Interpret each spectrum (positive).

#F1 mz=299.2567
141.126:100[C9H17O+ (loss of C9H18O2)] 123.116:48[C9H15+ (loss of C9H20O3)] 109.101:40[C8H13+ (loss of C10H22O3)] 95.085:38[C7H11+] 107.085:33[C8H11+ (loss of C10H24O3)] 133.100:27[C10H13+ (loss of C8H22O3)] 253.249:25 147.116:25[C11H15+ (loss of C7H20O3)] 105.069:22[C8H9+ (loss of C10H26O3)] 161.131:20[C12H17+ (loss of C6H18O3)] 245.223:19 169.156:19 119.085:17[C9H11+ (loss of C9H24O3)] 263.233:15 91.054:13[C7H7+] 137.132:11[C10H17+ (loss of C8H18O3)] 235.239:11 135.114:11 175.145:11 183.172:10 121.100:10[C9H13+ (loss of C9H22O3)] 142.129:10
Annotation?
[M+H]+ of C18H34O3; best candidate, uncertain: 10-Oxooctadecanoic acid, CCCCCCCCC(=O)CCCCCCCCC(=O)O. Estimated probability 0.63. Observed at 10.7 min.
Ranked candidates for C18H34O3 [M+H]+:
10-Oxooctadecanoic acid, CCCCCCCCC(=O)CCCCCCCCC(=O)O, p=0.63
FA 18:1+1O, CCCCCCCCC1OC1CCCCCCCC(=O)O, p=0.04
other, p=0.33

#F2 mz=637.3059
581.242:100[C29H43O8P2+ (loss of C4H8)] 393.086:41[C15H23O8P2+] 525.180:38[C25H35O8P2+ (loss of C8H16)] 582.246:38 337.025:38 637.306:36[C33H51O8P2+ (precursor)] 526.186:15 469.116:13[C21H27O8P2+ (loss of C12H24)] 147.117:12[C11H15+] 239.046:10 583.253:9[C29H45O8P2+ (loss of C4H6)] 338.029:8 327.227:7 394.089:6 335.255:5[C21H35O3+] 527.188:5 295.111:5
What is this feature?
Ion formula probably C33H51O8P2+. Estimated probability 0.58. Observed at 12.3 min.
Ranked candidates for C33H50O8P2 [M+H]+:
CC(C)(C)c1ccc(OP2(=O)OCC3(CO2)COP(=O)(Oc2ccc(C(C)(C)C)cc2C(C)(C)C)OC3)c(C(C)(C)C)c1, p=0.47
other, p=0.53

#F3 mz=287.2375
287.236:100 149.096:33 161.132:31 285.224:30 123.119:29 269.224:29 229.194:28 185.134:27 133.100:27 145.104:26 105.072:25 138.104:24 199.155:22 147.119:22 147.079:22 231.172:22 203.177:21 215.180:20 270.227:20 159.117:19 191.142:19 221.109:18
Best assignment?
Ion C20H31O+, likely [M+H]+ of C20H30O; structure open. Observed at 11.6 min.

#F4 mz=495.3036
155.009:100[C3H8O5P+] 98.986:28[H4O4P+] 339.217:21 165.090:18[C10H13O2+] 229.047:12[C6H14O7P+] 173.021:9[C3H10O6P+] 121.100:7[C9H13+] 156.015:7 357.233:7 136.999:6[C3H6O4P+] 321.206:6 340.214:6 322.211:6 205.198:6[C15H25+] 358.232:6 340.224:6 131.076:5 327.227:5[C15H36O5P+ (loss of C9H12O3)] 135.117:5[C10H15+] 487.260:4 176.989:4 344.227:4
Annotation?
Ion formula probably C24H48O8P+. A better scan would help confirm this. Estimated probability 0.68. Observed at 10.5 min.

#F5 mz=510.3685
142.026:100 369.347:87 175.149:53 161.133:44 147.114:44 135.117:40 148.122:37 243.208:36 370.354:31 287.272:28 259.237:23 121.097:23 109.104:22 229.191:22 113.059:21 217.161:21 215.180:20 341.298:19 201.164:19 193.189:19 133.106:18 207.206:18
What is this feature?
Tentatively CC(C)CCCC(C)C1CCC2C3CC=C4CC(OP(=O)(O)OCCN)CCC4(C)C3CCC12C or a related isomer (C29H52NO4P, [M+H]+). Observed at 11.1 min.

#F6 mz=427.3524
165.090:100[C10H13O2+] 205.118:11 357.226:10 339.219:10 166.095:8 175.105:6 321.212:5 123.115:5[C9H15+] 151.073:5 327.228:4 358.226:4 126.064:4
Best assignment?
Ion C29H47O2+, likely [M+H]+ of C29H46O2; structure open. A better scan would help confirm this. Estimated probability 0.76. Observed at 10.6 min.

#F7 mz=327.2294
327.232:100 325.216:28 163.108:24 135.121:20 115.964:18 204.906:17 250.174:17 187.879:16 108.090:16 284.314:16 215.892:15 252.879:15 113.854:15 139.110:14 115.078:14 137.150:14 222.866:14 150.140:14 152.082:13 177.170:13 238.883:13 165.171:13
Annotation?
Ion formula probably C20H32NaO2+. Another ion of the same compound would help confirm this. Some main peaks are unassigned, so the spectrum may be mixed. Observed at 12.6 min.

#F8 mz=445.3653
165.090:100[C10H13O2+] 443.334:14 137.097:11[C9H13O+] 136.075:11 166.096:9 177.093:9[C11H13O2+] 190.096:9 427.366:9 149.093:8 189.086:7 189.129:7[C13H17O+] 203.108:7[C13H15O2+] 238.940:6 149.133:6[C11H17+] 131.087:6[C10H11+] 205.118:6 133.111:6 158.105:6 145.099:5 166.030:5 179.071:5[C10H11O3+] 309.162:5
Best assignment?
Ion formula probably C29H49O3+. Estimated probability 0.65. Observed at 11.3 min.

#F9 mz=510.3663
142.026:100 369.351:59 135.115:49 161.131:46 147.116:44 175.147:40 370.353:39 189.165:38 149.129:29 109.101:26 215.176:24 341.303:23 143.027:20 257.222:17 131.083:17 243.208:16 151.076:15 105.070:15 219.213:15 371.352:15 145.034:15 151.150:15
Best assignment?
[M+H]+ of C29H52NO4P; best candidate, uncertain: CC(C)CCCC(C)C1CCC2C3CC=C4CC(OP(=O)(O)OCCN)CCC4(C)C3CCC12C. Observed at 11.1 min.

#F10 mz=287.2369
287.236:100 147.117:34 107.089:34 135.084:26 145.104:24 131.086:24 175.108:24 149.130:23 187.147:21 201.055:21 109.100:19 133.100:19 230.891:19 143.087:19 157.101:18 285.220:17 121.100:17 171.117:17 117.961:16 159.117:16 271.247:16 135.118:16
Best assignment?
The ion is C20H31O+. Observed at 12.5 min.

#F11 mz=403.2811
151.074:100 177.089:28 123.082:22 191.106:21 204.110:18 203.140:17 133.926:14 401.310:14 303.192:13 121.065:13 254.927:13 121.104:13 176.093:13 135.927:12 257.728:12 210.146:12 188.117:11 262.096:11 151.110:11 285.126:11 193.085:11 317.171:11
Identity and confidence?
Ion formula probably C25H39O4+. A better scan would help confirm this. Some main peaks are unassigned, so the spectrum may be mixed. Observed at 11.2 min.

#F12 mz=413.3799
149.096:100[C10H13O+] 189.128:86[C13H17O+] 175.112:22[C12H15O+] 174.105:16 190.130:15 176.119:14 150.100:13 151.079:13 121.100:12[C9H13+] 411.274:12 317.241:10 137.096:10[C9H13O+] 120.092:9 214.025:9 145.097:9 135.118:9[C10H15+] 163.110:8[C11H15O+] 176.999:8 329.218:8 152.085:8 327.831:8 295.197:8
What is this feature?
Ion formula probably C29H49O+. A better scan would help confirm this. Estimated probability 0.70. Observed at 11.7 min.

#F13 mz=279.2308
149.023:100 109.103:49[C8H13+ (loss of C10H18O2)] 95.087:48[C7H11+ (loss of C11H20O2)] 209.153:24[C13H21O2+ (loss of C5H10)] 145.105:24 147.117:24[C11H15+ (loss of C7H16O2)] 123.115:22[C9H15+ (loss of C9H16O2)] 121.103:22[C9H13+ (loss of C9H18O2)] 137.097:17[C9H13O+ (loss of C9H18O)] 137.133:17[C10H17+ (loss of C8H14O2)] 131.086:16[C10H11+ (loss of C8H20O2)] 105.070:15[C8H9+ (loss of C10H22O2)] 150.028:14 123.083:14 133.103:12[C10H13+ (loss of C8H18O2)] 119.085:11[C9H11+ (loss of C9H20O2)] 132.092:11 159.117:11 149.054:11 173.134:11 187.148:9 151.112:9[C10H15O+ (loss of C8H16O)]
Identity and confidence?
The ion is C18H31O2+. Estimated probability 0.95. Observed at 11.2 min.

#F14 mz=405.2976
151.075:100[C9H11O2+] 191.106:16[C12H15O2+] 152.080:13 403.270:12 177.092:11[C11H13O2+] 205.120:10 187.109:9 185.081:8[C9H13O4+] 123.082:8[C8H11O+] 388.292:7 405.294:7 108.063:7 111.018:7 276.086:7 191.176:7 121.103:6[C9H13+] 373.211:6 149.132:6[C11H17+] 403.230:6 161.096:6[C11H13O+] 165.090:6[C10H13O2+] 282.948:6
Identity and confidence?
Ion formula probably C25H41O4+. A better scan would help confirm this. Estimated probability 0.77. Observed at 11.2 min.
Ranked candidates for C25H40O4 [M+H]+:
11'-Carboxy-gamma-chromanol, Cc1c(O)cc2c(c1C)OC(C)(CCCC(C)CCCC(C)CCC(=O)O)CC2, p=0.16
methyl 2,4-dimethoxy-6-pentadec-8-enylbenzoate, CCCCCCC=CCCCCCCCc1cc(OC)cc(OC)c1C(=O)OC, p=0.03
other, p=0.81

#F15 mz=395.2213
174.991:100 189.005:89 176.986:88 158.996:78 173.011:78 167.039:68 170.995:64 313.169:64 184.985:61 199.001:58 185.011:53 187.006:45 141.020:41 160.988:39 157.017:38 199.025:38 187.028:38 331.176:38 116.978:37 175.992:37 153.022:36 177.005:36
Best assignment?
Likely metal adduct ion. A better scan would help confirm this. Estimated probability 0.70. Observed at 12.5 min.

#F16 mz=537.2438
537.245:100[C32H33N4O4+ (precursor)] 478.230:15 477.233:4[C30H29N4O2+ (loss of C2H4O2)] 479.237:3[C31H31N2O3+ (loss of CH2N2O)] 131.090:3 479.231:3 323.243:2 133.083:2 275.195:2 195.144:2[C6H19N4O3+] 333.023:2 249.182:2 419.219:2 534.384:2 205.124:2[C13H17O2+] 463.213:2[C29H27N4O2+ (loss of C3H6O2)] 178.085:2 237.169:2 373.232:2[C25H29N2O+ (loss of C7H4N2O3)] 137.046:2[C5H5N4O+] 454.101:2 186.056:2[C11H8NO2+]
What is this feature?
Ion C32H33N4O4+, likely [M+H]+ of C32H32N4O4; structure open. A better scan would help confirm this. Estimated probability 0.77. Observed at 10.6 min.
Ranked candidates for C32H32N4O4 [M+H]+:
CCC1=C(C)C2=CC3=NC(=CC4=NC(=CC5=NC(=CC1=N2)C(C)=C5)C(C)=C4CCC(=O)O)C(CCC(=O)O)=C3C, p=0.10
CCC1=C(C)C2=NC1=CC1=NC(=CC3=NC(=CC4=NC(=C2)C(C)=C4C(=O)O)C(CCC(=O)O)=C3C)C(C)=C1CC, p=0.03
other, p=0.87

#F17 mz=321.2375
321.238:100[C18H34NaO3+ (precursor)] 201.161:59 113.060:38[C6H9O2+] 265.254:37 171.116:32 175.144:31 121.101:28[C9H13+] 133.101:28 163.142:28 145.098:26 305.252:25 135.116:24 139.112:23[C9H15O+ (loss of C9H19NaO2)] 159.115:23 149.133:23[C11H17+ (loss of C7H17NaO3)] 147.116:22 269.227:21 269.257:21 165.091:20 165.128:20[C11H17O+ (loss of C7H17NaO2)] 288.242:20 287.235:19
Which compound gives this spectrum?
Ion C18H34NaO3+, likely [M+Na]+ of C18H34O3; structure open. Another ion of the same compound would help confirm this. Estimated probability 0.72. Observed at 10.5 min.

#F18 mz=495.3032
155.009:100[C3H8O5P+] 98.986:22[H4O4P+] 321.201:11 339.211:10 165.089:9 229.043:9 133.084:8[C6H13O3+] 173.019:8 109.105:8 375.239:7 185.130:7 335.171:6 431.144:6 340.231:6 493.332:6 357.226:6 495.297:5 188.106:5 347.194:5 418.322:5 144.037:4 173.127:4
Best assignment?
Ion formula probably C24H48O8P+. A better scan would help confirm this. Estimated probability 0.70. Observed at 10.6 min.

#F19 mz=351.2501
179.143:100[C12H19O+ (loss of C9H16O3)] 349.276:31 109.066:27[C7H9O+] 123.079:16[C8H11O+] 180.146:10 147.121:9 168.178:8 275.073:8 131.000:7 109.003:7 97.069:7 253.249:6 263.069:6 111.892:6 99.095:6 136.088:6 257.225:6[C19H29+ (loss of C2H6O4)] 305.234:6 137.096:6[C9H13O+] 161.145:6 226.078:6 249.109:6
Identity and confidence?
The ion is C21H35O4+. A better scan would help confirm this. Estimated probability 0.91. Observed at 12.0 min.
Ranked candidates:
Beta-Cortol, CC12CCC(O)CC1CCC1C2C(O)CC2(C)C1CCC2(O)C(O)CO as [M+H-H2O]+, p=0.08
Pregnanetriolone, CC(O)C1(O)CCC2C3CCC4CC(O)CCC4(C)C3C(=O)CC21C as [M+H]+, p=0.08
Tetrahydrodeoxycortisol, CC12CCC(O)CC1CCC1C2CCC2(C)C1CCC2(O)C(=O)CO as [M+H]+, p=0.03
other, p=0.81

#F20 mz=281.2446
107.086:100[C8H11+ (loss of C10H22O2)] 95.085:82[C7H11+ (loss of C11H22O2)] 161.130:71 149.021:71 141.124:71 121.100:65[C9H13+ (loss of C9H20O2)] 135.114:64 109.100:63[C8H13+ (loss of C10H20O2)] 149.130:63 133.100:60[C10H13+ (loss of C8H20O2)] 123.116:49[C9H15+ (loss of C9H18O2)] 105.070:49[C8H9+ (loss of C10H24O2)] 163.147:43[C12H19+ (loss of C6H14O2)] 139.109:35 177.163:31[C13H21+ (loss of C5H12O2)] 153.123:27 97.064:26[C6H9O+ (loss of C12H24O)] 137.134:25[C10H17+ (loss of C8H16O2)] 111.079:22[C7H11O+ (loss of C11H22O)] 245.222:22 136.115:22 131.083:20
What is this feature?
Ion formula probably C18H33O2+. Estimated probability 0.72. Observed at 10.7 min.

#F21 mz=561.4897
561.488:100[C36H65O4+ (precursor)] 559.401:41 543.472:30 544.479:29 293.244:25 463.386:23 149.132:22[C11H17+] 109.101:21[C8H13+] 279.233:21[C18H31O2+] 153.128:21[C10H17O+] 137.131:21 477.396:20[C30H53O4+ (loss of C6H12)] 307.268:19 95.086:19[C7H11+] 349.318:19 173.131:18[C13H17+] 209.155:18[C13H21O2+] 161.134:18[C12H17+] 321.276:18[C21H37O2+] 406.375:18 363.326:17[C24H43O2+ (loss of C12H22O2)] 491.405:16[C31H55O4+ (loss of C5H10)]
Best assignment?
The ion is C36H65O4+. A better scan would help confirm this. Estimated probability 0.93. Observed at 12.0 min.

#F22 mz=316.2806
141.126:100[C9H17O+ (loss of C9H21NO2)] 95.085:40[C7H11+] 123.114:36 147.116:34[C11H15+ (loss of C7H23NO3)] 253.251:23[C17H33O+ (loss of CH5NO2)] 133.101:21[C10H13+ (loss of C8H25NO3)] 135.117:21[C10H15+ (loss of C8H23NO3)] 107.085:20[C8H11+] 281.244:20 109.104:17 165.126:17[C11H17O+ (loss of C7H21NO2)] 119.087:17[C9H11+ (loss of C9H27NO3)] 235.239:16 263.241:16[C18H31O+ (loss of 2 H2O + NH3)] 111.117:15[C8H15+] 179.143:15 137.133:15[C10H17+ (loss of C8H21NO3)] 169.157:15[C11H21O+ (loss of C7H17NO2)] 91.054:14[C7H7+] 225.120:13 183.134:13 97.066:13[C6H9O+]
Best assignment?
Ion formula probably C18H38NO3+. A better scan would help confirm this. Estimated probability 0.52. Observed at 10.8 min.

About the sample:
Organism: Homo sapiens
MS platform: maXis
Study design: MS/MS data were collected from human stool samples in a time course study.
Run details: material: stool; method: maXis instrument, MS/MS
Title: Human Stool Study from Human Stool
Accession: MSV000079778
